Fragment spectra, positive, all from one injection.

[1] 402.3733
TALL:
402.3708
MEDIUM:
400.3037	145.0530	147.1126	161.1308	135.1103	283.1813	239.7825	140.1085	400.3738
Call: Tentative composition C27H48NO+. This scan alone may not settle the call. Retention time: 9.4 min.

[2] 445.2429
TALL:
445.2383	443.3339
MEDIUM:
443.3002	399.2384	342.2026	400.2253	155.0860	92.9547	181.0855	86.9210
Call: Neutral losses: CH2O2 to 399.2384. Small ions: 155.0860 C12H11+. Retention time: 9.9 min.

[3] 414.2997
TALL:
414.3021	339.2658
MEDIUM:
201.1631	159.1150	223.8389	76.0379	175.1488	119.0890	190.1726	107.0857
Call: The ion is C26H40NO3+. Retention time: 9.5 min.

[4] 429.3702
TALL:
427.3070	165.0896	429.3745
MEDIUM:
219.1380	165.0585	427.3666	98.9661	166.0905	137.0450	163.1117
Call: The ion is C29H49O2+. This scan alone may not settle the call. Retention time: 9.3 min.

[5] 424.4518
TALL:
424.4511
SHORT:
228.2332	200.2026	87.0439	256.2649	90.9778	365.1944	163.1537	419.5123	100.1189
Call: Tentative composition C28H58NO+. Retention time: 10.0 min.

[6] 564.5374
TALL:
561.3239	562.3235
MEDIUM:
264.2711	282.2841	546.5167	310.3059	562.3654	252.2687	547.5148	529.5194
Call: The ion is C36H70NO3+. This scan alone may not settle the call. Much of the strong signal is not assigned to this ion. Retention time: 9.9 min.

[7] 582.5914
TALL:
537.5344 [C34H69N2O2+ (C2H7N lost)]	282.2810	538.5399
MEDIUM:
283.2822	281.2891	580.3458	299.3130	580.3965	319.1258	255.1522
Call: Tentatively N-[2-(hexadecanoylamino)ethyl]octadecanamide, CCCCCCCCCCCCCCCCCC(=O)NCCNC(=O)CCCCCCCCCCCCCCC or a related isomer (C36H72N2O2, [M+NH4]+). This scan alone may not settle the call. Confidence 0.67. Retention time: 10.5 min.
Possible structures for C36H72N2O2 [M+NH4]+ (probability): N-[2-(hexadecanoylamino)ethyl]octadecanamide, CCCCCCCCCCCCCCCCCC(=O)NCCNC(=O)CCCCCCCCCCCCCCC 67% | not listed 33%

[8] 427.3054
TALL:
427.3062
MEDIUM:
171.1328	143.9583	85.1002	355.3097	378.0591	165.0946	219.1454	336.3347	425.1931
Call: Tentative composition C25H39N4O2+. This scan alone may not settle the call. Retention time: 9.8 min.

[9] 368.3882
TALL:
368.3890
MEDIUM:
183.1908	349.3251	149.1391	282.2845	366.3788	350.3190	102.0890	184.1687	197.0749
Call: Tentative composition C24H50NO+. This scan alone may not settle the call. Retention time: 9.5 min.

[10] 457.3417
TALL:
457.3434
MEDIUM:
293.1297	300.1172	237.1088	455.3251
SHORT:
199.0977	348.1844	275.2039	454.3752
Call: Tentative composition C28H45N2O3+. This scan alone may not settle the call. Retention time: 10.0 min.

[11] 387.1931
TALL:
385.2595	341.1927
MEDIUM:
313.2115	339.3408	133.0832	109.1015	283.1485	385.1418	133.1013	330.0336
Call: Small ions: 133.1013 C10H13+, 109.1015 C8H13+. Retention time: 10.2 min.

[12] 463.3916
TALL:
98.9832 [H4O4P+]	461.3858
MEDIUM:
223.0635	267.1670	205.2110	417.3474 [C24H50O3P+ (C2H6O lost)]	245.2254 [C18H29+]	133.0848	431.1030	449.3213
Call: Tentative composition C26H56O4P+. Confidence 0.64. Retention time: 9.6 min.
Possible structures for C26H55O4P [M+H]+ (probability): ditridecyl hydrogen phosphate, CCCCCCCCCCCCCOP(=O)(O)OCCCCCCCCCCCCC 16% | hexacosyl dihydrogen phosphate, CCCCCCCCCCCCCCCCCCCCCCCCCCOP(=O)(O)O 5% | bis(11-methyldodecyl) hydrogen phosphate, CC(C)CCCCCCCCCCOP(=O)(O)OCCCCCCCCCCC(C)C 4% | not listed 75%

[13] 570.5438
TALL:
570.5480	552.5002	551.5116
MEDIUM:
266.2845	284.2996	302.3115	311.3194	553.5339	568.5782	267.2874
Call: Tentative composition C35H72NO4+. Retention time: 9.6 min.

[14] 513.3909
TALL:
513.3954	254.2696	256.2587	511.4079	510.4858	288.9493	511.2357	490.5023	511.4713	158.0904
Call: Tentative composition C33H53O4+. This scan alone may not settle the call. Much of the strong signal is not assigned to this ion. Retention time: 10.1 min.

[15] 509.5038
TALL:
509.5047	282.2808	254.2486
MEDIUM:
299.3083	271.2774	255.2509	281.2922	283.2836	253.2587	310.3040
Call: Tentative composition C32H65N2O2+. This scan alone may not settle the call. Retention time: 9.7 min.

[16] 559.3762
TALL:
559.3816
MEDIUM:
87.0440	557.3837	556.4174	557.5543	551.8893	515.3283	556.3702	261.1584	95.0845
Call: Small ions: 95.0845 C7H11+, 87.0440 C4H7O2+. Retention time: 10.4 min.

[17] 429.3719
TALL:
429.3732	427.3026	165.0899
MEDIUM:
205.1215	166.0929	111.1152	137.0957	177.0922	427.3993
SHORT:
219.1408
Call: The ion is C29H49O2+. Retention time: 9.7 min.

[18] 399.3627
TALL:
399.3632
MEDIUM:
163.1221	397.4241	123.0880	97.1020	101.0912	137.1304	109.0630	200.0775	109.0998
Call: The ion is C28H47O+. This scan alone may not settle the call. Retention time: 9.6 min.

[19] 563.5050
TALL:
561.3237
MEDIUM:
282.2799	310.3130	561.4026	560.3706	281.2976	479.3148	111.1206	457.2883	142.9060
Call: The ion is C36H67O4+. This scan alone may not settle the call. Much of the strong signal is not assigned to this ion. Retention time: 10.3 min.

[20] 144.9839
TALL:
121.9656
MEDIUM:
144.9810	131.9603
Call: Tentative composition C5H2N2NaS+. This scan alone may not settle the call. Much of the strong signal is not assigned to this ion. Retention time: 10.2 min.

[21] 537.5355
TALL:
282.2791 [C18H36NO+]	537.5369 [precursor]
MEDIUM:
283.2822	299.3073	281.2962 [C18H37N2+]
Call: Tentatively N-[2-(hexadecanoylamino)ethyl]hexadecanamide, CCCCCCCCCCCCCCCC(=O)NCCNC(=O)CCCCCCCCCCCCCCC or a related isomer (C34H68N2O2, [M+H]+). Likely class: Fatty Acyls. This scan alone may not settle the call. Confidence 0.59. Retention time: 10.4 min.
Possible structures for C34H68N2O2 [M+H]+ (probability): N-[2-(hexadecanoylamino)ethyl]hexadecanamide, CCCCCCCCCCCCCCCC(=O)NCCNC(=O)CCCCCCCCCCCCCCC 59% | not listed 41%

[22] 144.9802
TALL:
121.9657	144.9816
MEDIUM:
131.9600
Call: Likely inorganic or metal-containing ion. Confidence 0.80. Retention time: 10.2 min.

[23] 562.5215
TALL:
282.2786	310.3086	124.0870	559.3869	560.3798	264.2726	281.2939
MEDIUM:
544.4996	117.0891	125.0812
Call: Tentative composition C36H68NO3+. This scan alone may not settle the call. Retention time: 9.5 min.

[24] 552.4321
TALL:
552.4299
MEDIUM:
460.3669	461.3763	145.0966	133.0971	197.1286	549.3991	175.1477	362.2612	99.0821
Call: Small ions: 145.0966 C6H13N2O2+. Retention time: 9.8 min.

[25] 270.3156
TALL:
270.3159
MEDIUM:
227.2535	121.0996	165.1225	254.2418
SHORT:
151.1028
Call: Tentative composition C18H40N+. Retention time: 9.5 min.

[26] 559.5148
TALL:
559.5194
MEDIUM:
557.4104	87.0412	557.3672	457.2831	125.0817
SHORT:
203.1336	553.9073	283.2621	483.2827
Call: Tentative composition C34H68N2NaO2+. This ion alone may not settle the call. Retention time: 10.4 min.

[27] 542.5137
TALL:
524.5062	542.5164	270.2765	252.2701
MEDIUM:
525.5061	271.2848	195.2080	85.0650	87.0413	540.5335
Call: The ion is C33H68NO4+. This scan alone may not settle the call. Retention time: 9.4 min.

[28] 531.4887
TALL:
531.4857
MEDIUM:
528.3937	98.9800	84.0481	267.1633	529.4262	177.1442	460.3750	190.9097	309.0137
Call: Tentative composition C32H64N2NaO2+. This ion alone may not settle the call. Retention time: 9.7 min.

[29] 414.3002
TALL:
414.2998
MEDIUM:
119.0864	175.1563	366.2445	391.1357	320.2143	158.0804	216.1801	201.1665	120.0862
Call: Tentative composition C26H40NO3+. Retention time: 10.1 min.

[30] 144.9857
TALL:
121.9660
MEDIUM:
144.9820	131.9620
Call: Tentative composition C5H2N2NaS+. Much of the strong signal is not assigned to this ion. Retention time: 10.2 min.

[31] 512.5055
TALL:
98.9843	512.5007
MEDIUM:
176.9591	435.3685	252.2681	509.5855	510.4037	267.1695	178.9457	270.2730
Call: The ion is C32H66NO3+. This scan alone may not settle the call. Much of the strong signal is not assigned to this ion. Retention time: 9.4 min.

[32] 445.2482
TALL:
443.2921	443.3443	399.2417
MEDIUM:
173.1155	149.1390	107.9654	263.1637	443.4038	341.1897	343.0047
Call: Neutral losses: CH2O2 to 399.2417. Small ions: 149.1390 C5H17N4O+. Retention time: 9.9 min.

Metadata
Source: Homo sapiens
Instrument: maXis
Study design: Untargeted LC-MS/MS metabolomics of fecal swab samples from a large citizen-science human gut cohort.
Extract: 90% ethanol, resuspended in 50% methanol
Material: feces
Clinical group: unhealthy (not otherwise specified)
Title: AmericanGut3K dataset
Repository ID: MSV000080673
